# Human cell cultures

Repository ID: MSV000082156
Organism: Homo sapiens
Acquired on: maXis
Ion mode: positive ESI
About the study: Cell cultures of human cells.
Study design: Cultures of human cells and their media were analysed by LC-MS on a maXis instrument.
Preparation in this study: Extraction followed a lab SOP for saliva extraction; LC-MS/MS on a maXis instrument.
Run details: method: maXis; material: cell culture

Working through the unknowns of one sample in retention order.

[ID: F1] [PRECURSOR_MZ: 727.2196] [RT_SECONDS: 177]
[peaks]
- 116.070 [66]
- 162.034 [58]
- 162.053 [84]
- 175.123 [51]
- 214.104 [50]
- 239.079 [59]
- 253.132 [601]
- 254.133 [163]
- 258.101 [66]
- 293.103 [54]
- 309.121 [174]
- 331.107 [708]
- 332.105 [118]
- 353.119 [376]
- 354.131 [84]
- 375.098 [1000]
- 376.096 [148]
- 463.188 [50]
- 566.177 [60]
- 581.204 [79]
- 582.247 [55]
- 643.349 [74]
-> C32H40N4NaO10S2+; most likely C16H20N2O5S as [2M+Na]+. No structure assigned. Another ion of the same compound would help confirm this. Estimated probability 0.73.
Annotated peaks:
  m/z 116.070 C5H10NO2+

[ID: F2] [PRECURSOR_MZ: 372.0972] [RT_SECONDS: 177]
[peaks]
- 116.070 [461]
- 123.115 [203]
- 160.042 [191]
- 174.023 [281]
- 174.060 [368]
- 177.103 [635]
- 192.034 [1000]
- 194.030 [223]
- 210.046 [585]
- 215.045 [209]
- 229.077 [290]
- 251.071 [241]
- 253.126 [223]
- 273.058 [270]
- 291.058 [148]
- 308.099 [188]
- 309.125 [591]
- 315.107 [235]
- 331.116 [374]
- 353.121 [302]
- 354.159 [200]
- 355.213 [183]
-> Formula candidates: C16H17F3N3O2S+ (82% of fragment height). Top candidate: [M+H]+ of C16H16F3N3O2S. Assuming C16H17F3N3O2S+: main product ions: 309.125 C16H16F3N2O+, 308.099 C15H13F3N3O+, 273.058 C13H12F3OS+, 229.077 C13H10FN2O+, 174.060 C7H12NO2S+, 116.070 C5H10NO2+.

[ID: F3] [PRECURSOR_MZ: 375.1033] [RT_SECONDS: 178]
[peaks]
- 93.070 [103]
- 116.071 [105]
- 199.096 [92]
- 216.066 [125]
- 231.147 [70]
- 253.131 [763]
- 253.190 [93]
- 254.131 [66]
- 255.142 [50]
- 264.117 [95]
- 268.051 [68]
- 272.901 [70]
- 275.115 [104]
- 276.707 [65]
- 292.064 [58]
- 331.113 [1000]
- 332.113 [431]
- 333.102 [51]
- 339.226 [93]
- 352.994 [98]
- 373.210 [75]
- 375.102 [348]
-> C16H20N2NaO5S+; most likely C16H20N2O5S as [M+Na]+. No structure assigned. A better scan would help confirm this. Estimated probability 0.84.
Possible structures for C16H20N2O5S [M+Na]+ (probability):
  Benzylpenicilloic acid, CC1(C)SC(C(NC(=O)Cc2ccccc2)C(=O)O)NC1C(=O)O 0.43
  CC(C)(S)C(NC=C(NC(=O)Cc1ccccc1)C(=O)O)C(=O)O 0.08
  CC1(C)C(C(=O)O)N2C(=O)C(NC(=O)Cc3ccccc3)C2[SH]1O 0.04
  other 0.45
Annotated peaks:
  m/z 93.070 C7H9+
  m/z 116.071 C5H10NO2+
  m/z 253.131 C14H18N2NaO+
  m/z 331.113 C15H20N2NaO3S+ loss of CO2
  m/z 375.102 precursor

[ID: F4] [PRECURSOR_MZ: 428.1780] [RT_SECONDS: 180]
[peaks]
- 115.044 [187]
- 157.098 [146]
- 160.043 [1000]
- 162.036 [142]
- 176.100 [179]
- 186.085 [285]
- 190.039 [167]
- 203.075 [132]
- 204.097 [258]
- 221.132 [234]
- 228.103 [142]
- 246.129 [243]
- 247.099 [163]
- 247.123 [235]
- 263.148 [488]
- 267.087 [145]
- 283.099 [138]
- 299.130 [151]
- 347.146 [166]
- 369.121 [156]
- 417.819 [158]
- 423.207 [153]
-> Losses from the precursor: C5H7NO3 to 299.130.

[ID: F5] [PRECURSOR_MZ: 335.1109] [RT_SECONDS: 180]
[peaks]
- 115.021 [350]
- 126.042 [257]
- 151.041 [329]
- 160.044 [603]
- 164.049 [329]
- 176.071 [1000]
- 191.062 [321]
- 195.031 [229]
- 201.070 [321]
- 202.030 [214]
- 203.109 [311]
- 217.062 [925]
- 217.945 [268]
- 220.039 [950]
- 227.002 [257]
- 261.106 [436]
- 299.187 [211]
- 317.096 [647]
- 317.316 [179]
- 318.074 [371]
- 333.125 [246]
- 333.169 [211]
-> [M+H]+ of C16H18N2O4S; a weak lead is Penicillin G, CC1(C)SC2C(NC(=O)Cc3ccccc3)C(=O)N2C1C(=O)O or something close to it. Estimated probability 0.56.
Possible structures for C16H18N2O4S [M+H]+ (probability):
  Penicillin G, CC1(C)SC2C(NC(=O)Cc3ccccc3)C(=O)N2C1C(=O)O 0.56
  other 0.44
Annotated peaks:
  m/z 115.021 C5H7OS+
  m/z 151.041 C8H7O3+
  m/z 160.044 C6H10NO2S+
  m/z 176.071 C10H10NO2+
  m/z 191.062 C13H7N2+
  m/z 201.070 C8H13N2O2S+
  m/z 217.062 C11H9N2O3+
  m/z 261.106 C14H17N2OS+ loss of C2H2O3
  m/z 317.096 C16H17N2O3S+ loss of H2O

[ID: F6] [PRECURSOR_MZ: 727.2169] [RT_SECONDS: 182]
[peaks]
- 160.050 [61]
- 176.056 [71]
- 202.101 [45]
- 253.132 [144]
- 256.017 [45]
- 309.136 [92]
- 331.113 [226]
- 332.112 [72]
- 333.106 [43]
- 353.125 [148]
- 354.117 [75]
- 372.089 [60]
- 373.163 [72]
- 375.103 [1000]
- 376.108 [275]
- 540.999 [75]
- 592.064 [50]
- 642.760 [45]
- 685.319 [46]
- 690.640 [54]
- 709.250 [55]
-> C32H40N4NaO10S2+; most likely C16H20N2O5S as [2M+Na]+. No structure assigned. Another ion of the same compound would help confirm this. Estimated probability 0.77.
Annotated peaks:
  m/z 540.999 C21H14N2NaO10S2+

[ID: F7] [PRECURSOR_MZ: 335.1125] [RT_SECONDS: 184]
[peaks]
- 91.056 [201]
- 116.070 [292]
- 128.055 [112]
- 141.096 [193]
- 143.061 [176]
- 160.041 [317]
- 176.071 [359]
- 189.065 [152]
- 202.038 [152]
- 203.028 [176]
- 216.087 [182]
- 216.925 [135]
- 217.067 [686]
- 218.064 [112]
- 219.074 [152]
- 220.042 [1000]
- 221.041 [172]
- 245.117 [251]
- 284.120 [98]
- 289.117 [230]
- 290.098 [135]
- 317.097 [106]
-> [M+H]+ of C16H18N2O4S; probably Penicillin G, CC1(C)SC2C(NC(=O)Cc3ccccc3)C(=O)N2C1C(=O)O or a near isomer. A better scan would help confirm this. Estimated probability 0.75.
Possible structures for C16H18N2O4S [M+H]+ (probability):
  Penicillin G, CC1(C)SC2C(NC(=O)Cc3ccccc3)C(=O)N2C1C(=O)O 0.75
  other 0.25
Annotated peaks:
  m/z 91.056 C7H7+
  m/z 116.070 C5H10NO2+
  m/z 128.055 C6H10NS+
  m/z 143.061 C9H7N2+
  m/z 160.041 C9H6NO2+
  m/z 176.071 C10H10NO2+
  m/z 189.065 C10H9N2O2+
  m/z 203.028 C10H7N2OS+
  m/z 216.087 C13H14NS+
  m/z 218.064 C12H12NOS+
  m/z 245.117 C15H17O3+ loss of CH2N2OS
  m/z 289.117 C15H17N2O4+ loss of CH2S
  m/z 317.097 C16H17N2O3S+ loss of H2O

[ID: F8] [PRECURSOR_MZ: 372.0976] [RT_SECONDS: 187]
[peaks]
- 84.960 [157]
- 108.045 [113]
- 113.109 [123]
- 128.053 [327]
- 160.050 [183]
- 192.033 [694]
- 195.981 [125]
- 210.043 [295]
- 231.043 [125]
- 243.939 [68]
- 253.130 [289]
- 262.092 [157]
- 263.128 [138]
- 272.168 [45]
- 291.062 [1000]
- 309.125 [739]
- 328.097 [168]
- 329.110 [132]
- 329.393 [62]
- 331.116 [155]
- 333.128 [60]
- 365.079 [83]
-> Losses from the precursor: C6H10O5 to 210.043, C6H12O6 to 192.033. By mass alone: 113.109 C6H13N2+.

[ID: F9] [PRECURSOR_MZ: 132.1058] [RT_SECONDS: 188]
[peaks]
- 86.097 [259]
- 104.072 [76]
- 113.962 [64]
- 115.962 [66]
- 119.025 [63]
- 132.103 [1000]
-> Unassigned.

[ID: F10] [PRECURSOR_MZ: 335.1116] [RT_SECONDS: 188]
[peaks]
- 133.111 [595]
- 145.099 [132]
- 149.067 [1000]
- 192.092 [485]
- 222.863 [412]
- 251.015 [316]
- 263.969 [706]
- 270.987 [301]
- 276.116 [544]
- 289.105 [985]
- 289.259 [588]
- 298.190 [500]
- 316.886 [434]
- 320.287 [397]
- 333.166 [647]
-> Ion formula probably C16H19N2O4S+. A better scan would help confirm this. Much of the strong signal is not assigned to this ion.

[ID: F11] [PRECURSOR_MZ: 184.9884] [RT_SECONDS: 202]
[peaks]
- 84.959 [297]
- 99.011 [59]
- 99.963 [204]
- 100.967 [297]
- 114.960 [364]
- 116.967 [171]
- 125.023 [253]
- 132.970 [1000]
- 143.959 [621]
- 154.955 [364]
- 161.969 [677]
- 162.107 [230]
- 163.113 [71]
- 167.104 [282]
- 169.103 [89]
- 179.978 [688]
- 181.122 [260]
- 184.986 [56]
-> Reads as inorganic or metal-containing ion. A better scan would help confirm this. Estimated probability 0.74.

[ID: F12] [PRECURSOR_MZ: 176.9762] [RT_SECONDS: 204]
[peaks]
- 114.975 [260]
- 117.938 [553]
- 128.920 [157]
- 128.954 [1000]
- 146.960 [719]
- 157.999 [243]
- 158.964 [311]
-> Reads as inorganic or metal-containing ion. Estimated probability 0.80.

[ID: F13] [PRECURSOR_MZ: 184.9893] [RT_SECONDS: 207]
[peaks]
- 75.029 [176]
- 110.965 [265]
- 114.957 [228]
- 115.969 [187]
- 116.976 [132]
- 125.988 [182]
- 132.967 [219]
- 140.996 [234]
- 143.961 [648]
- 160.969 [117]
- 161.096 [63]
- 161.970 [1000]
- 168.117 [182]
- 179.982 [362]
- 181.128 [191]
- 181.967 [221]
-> Reads as inorganic or metal-containing ion. A better scan would help confirm this. Estimated probability 0.77.

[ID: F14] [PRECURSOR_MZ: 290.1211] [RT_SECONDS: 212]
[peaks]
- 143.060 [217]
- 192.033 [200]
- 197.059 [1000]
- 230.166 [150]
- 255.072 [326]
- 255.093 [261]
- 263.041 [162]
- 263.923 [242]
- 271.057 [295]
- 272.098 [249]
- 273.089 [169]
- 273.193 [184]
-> Formula candidates: C16H17FNO3+ (41% of fragment height); C19H16NO2+ (32% of fragment height).

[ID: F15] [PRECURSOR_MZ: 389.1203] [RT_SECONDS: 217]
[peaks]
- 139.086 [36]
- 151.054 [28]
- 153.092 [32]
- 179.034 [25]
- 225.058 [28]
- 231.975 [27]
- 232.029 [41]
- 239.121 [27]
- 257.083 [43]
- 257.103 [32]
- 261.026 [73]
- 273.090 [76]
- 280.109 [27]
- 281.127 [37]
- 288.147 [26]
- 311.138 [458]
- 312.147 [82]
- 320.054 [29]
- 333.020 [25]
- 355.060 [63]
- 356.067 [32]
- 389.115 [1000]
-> [M+Na]+ of C17H22N2O5S; best candidate, uncertain: COC(=O)C(NC(=O)Cc1ccccc1)C1NC(C(=O)O)C(C)(C)S1. A better scan would help confirm this. Estimated probability 0.52.
Possible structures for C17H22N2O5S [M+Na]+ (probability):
  COC(=O)C(NC(=O)Cc1ccccc1)C1NC(C(=O)O)C(C)(C)S1 0.52
  other 0.48
Annotated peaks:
  m/z 153.092 C9H13O2+
  m/z 232.029 C8H10NO5S+
  m/z 311.138 C16H20N2NaO3+ loss of CH2O2S
  m/z 320.054 C13H15NNaO5S+ loss of C4H7N
  m/z 389.115 precursor

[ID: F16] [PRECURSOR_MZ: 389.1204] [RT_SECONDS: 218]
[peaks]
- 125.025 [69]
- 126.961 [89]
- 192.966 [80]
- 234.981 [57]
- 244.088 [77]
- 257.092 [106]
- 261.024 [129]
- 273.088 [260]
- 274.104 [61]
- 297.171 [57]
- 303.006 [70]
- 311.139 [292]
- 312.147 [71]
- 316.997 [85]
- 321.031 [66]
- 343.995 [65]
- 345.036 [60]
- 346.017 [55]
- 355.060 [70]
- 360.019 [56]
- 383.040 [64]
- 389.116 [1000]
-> Ion formula probably C17H22N2NaO5S+. A better scan would help confirm this. Estimated probability 0.66.
Possible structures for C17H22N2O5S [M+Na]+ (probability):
  COC(=O)C(NC(=O)Cc1ccccc1)C1NC(C(=O)O)C(C)(C)S1 0.43
  other 0.57
Annotated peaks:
  m/z 125.025 C6H5O3+
  m/z 261.024 C13H9O4S+
  m/z 274.104 C13H17NNaO4+
  m/z 303.006 C11H8N2NaO5S+ loss of C6H14
  m/z 311.139 C16H20N2NaO3+ loss of CH2O2S
  m/z 389.116 precursor

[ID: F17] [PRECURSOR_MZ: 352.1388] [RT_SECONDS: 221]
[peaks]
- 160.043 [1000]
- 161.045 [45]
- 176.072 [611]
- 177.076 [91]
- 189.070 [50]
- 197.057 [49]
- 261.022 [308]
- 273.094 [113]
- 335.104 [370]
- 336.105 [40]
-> [M+NH4]+ of C16H18N2O4S; a weak lead is Penicillin G, CC1(C)SC2C(NC(=O)Cc3ccccc3)C(=O)N2C1C(=O)O or something close to it. A better scan would help confirm this. Estimated probability 0.56.
Possible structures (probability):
  Penicillin G, CC1(C)SC2C(NC(=O)Cc3ccccc3)C(=O)N2C1C(=O)O as [M+NH4]+ 0.56
  Epicillin, CC1(C)SC2C(NC(=O)C(N)C3=CCC=CC3)C(=O)N2C1C(=O)O as [M+H]+ 0.07
  other 0.37
Annotated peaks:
  m/z 160.043 C6H10NO2S+
  m/z 176.072 C10H10NO2+
  m/z 197.057 C8H9N2O4+
  m/z 335.104 C16H19N2O4S+ loss of NH3

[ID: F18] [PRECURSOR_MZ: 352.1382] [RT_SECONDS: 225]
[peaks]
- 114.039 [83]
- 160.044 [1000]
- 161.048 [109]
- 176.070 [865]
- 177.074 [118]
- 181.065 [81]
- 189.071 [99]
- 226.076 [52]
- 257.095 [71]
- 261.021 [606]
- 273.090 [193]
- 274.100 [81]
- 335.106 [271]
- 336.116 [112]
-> [M+NH4]+ of C16H18N2O4S; a weak lead is Penicillin G, CC1(C)SC2C(NC(=O)Cc3ccccc3)C(=O)N2C1C(=O)O or something close to it. Class: Peptidomimetics. Estimated probability 0.59.
Possible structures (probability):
  Penicillin G, CC1(C)SC2C(NC(=O)Cc3ccccc3)C(=O)N2C1C(=O)O as [M+NH4]+ 0.59
  Epicillin, CC1(C)SC2C(NC(=O)C(N)C3=CCC=CC3)C(=O)N2C1C(=O)O as [M+H]+ 0.09
  other 0.32
Annotated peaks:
  m/z 114.039 C5H8NS+
  m/z 160.044 C6H10NO2S+
  m/z 176.070 C10H10NO2+
  m/z 335.106 C16H19N2O4S+ loss of NH3

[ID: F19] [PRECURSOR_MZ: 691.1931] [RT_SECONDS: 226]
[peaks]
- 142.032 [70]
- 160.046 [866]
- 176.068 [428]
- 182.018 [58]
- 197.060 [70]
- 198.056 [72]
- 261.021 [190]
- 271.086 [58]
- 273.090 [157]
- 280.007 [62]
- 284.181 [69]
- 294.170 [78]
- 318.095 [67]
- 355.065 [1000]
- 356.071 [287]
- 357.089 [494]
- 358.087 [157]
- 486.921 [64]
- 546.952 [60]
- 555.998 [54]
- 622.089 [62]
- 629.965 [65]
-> [2M+Na]+ of C16H18N2O4S; a weak lead is Penicillin G, CC1(C)SC2C(NC(=O)Cc3ccccc3)C(=O)N2C1C(=O)O or something close to it. Class: Peptidomimetics. Another ion of the same compound would help confirm this. Estimated probability 0.58.
Annotated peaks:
  m/z 182.018 C4H5N3NaO4+

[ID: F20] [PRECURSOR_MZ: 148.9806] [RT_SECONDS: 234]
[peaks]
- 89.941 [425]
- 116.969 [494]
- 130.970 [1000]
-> Reads as inorganic or metal-containing ion. Estimated probability 0.80.

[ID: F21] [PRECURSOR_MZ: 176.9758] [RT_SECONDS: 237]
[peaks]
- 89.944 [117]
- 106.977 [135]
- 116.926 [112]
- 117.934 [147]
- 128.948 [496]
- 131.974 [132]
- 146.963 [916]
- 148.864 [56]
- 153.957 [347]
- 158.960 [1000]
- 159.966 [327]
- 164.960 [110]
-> Reads as inorganic or metal-containing ion. Estimated probability 0.80.

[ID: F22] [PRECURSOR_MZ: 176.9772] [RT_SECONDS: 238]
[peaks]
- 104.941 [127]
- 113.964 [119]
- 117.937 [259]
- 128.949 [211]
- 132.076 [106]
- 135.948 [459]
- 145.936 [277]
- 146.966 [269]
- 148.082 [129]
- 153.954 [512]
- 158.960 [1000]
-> Reads as inorganic or metal-containing ion. A better scan would help confirm this. Estimated probability 0.77.
